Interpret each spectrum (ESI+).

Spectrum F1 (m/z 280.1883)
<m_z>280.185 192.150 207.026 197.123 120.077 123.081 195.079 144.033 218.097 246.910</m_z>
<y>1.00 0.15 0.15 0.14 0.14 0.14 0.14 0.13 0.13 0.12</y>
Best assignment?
Composition C14H27NNaO3+; not identified further. Another ion of the same compound would help confirm this. Eluted at 225 s.

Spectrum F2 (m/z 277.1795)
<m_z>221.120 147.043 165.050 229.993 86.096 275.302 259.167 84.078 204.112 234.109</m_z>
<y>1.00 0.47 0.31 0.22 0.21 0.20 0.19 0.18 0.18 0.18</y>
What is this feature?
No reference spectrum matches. No confident formula. Precursor loses H2O to 259.167. Small ions: 86.096 C5H12N+. Eluted at 262 s.

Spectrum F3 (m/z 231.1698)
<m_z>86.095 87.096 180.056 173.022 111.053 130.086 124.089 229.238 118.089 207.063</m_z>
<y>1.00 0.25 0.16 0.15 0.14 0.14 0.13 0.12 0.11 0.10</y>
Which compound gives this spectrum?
Likely formula C11H22N2O3 ([M+H]+, ion C11H23N2O3+). (p = 0.81). Eluted at 376 s.
Fragment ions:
  m/z 86.095 C5H12N+
  m/z 111.053 C5H7N2O+
  m/z 130.086 C6H12NO2+

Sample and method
Species: Escherichia coli
Mass spectrometer: maXis 4G
Study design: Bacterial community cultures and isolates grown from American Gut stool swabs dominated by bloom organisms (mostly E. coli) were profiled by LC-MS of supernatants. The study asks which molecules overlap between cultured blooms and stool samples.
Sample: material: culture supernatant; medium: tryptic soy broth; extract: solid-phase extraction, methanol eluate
Study: AMG Bloom Attack
Accession: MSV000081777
